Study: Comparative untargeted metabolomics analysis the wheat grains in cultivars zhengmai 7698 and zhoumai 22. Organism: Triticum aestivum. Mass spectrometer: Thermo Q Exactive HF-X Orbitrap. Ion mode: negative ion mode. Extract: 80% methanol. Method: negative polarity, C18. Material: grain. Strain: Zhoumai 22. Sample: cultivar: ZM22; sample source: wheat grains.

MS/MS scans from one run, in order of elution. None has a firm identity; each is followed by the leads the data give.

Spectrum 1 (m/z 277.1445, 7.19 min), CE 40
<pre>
59.0126/27 C2H3O2-
192.9908/8
205.1593/100 C14H21O- (C2O3 lost)
214.0465/6
214.0722/28
228.9891/11
233.1544/43
236.9993/6
256.9879/8
277.1482/58
</pre>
Ion C16H21O4-, likely [M-H]- of C16H22O4; structure open. Likely class: Benzene and substituted derivatives. This scan alone may not settle the call. The spectrum may be mixed.
Ranked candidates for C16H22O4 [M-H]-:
- 0.14 Octyl hydrogen phthalate, CCCCCCCCOC(=O)c1ccccc1C(=O)O
- 0.09 MEHP, CCCCC(CC)COC(=O)c1ccccc1C(=O)O
- 0.77 other

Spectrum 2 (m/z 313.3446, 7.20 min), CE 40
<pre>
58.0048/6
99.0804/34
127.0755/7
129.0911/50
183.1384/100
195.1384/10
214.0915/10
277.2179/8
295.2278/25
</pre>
Unassigned. The spectrum may be mixed.

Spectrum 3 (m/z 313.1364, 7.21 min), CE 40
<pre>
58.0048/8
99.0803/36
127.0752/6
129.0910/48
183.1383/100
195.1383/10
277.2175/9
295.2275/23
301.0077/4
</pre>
Tentative formulas, best first: C19H22O2P- (65% of fragment height). The spectrum may be mixed.

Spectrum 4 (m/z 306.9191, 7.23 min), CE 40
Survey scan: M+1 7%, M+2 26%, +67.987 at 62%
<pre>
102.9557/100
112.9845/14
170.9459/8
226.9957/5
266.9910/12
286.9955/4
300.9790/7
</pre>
Likely inorganic or metal-containing ion.

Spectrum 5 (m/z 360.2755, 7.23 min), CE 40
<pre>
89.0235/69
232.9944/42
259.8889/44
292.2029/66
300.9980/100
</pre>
Best ion formula, uncertain: C19H38NO5-. The spectrum may be mixed.

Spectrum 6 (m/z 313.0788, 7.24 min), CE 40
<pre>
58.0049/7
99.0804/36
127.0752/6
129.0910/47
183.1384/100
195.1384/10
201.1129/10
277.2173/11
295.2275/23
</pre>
Unassigned. The spectrum may be mixed.

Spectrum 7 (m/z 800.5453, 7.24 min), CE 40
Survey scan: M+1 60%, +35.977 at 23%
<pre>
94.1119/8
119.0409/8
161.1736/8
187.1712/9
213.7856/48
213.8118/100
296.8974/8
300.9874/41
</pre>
Best ion formula, uncertain: C43H79NO10P-. Much of the strong signal is not assigned to this ion.

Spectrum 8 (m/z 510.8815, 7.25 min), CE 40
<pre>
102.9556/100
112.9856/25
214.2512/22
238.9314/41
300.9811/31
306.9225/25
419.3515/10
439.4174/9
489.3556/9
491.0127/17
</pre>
Likely inorganic or metal-containing ion. The spectrum may be mixed.

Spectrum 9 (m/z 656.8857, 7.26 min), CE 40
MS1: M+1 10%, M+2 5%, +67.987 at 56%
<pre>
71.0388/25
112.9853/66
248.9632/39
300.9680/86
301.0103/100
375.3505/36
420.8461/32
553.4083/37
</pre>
Likely inorganic or metal-containing ion.

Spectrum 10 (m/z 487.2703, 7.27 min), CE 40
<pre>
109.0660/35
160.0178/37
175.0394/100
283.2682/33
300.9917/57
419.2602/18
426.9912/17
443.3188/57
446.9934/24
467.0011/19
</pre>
Best ion formula, uncertain: C28H39O7-. The spectrum may be mixed.

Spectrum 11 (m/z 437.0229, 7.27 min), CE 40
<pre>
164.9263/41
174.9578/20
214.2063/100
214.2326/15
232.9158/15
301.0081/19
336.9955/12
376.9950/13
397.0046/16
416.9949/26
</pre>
Likely inorganic or metal-containing ion. This scan alone may not settle the call. The spectrum may be mixed.

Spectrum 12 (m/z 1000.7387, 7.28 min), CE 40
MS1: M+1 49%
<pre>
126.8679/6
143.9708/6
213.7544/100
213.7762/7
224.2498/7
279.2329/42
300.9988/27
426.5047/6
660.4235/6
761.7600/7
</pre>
Best ion formula, uncertain: C59H103NO9P-. Much of the strong signal is not assigned to this ion.

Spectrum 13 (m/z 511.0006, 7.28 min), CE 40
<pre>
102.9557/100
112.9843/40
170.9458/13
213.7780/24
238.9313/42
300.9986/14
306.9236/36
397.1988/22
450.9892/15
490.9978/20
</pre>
Likely inorganic or metal-containing ion. The spectrum may be mixed.

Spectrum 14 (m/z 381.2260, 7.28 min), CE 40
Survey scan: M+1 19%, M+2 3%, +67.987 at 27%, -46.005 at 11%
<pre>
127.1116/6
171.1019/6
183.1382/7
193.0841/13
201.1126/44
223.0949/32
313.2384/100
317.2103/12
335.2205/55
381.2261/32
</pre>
Composition C19H34NaO6-; not identified further. This ion alone may not settle the call.

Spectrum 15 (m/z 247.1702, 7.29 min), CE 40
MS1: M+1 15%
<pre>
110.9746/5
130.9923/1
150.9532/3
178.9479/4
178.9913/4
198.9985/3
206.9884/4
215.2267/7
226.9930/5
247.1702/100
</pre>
Best ion formula, uncertain: C16H23O2-. This ion alone may not settle the call.
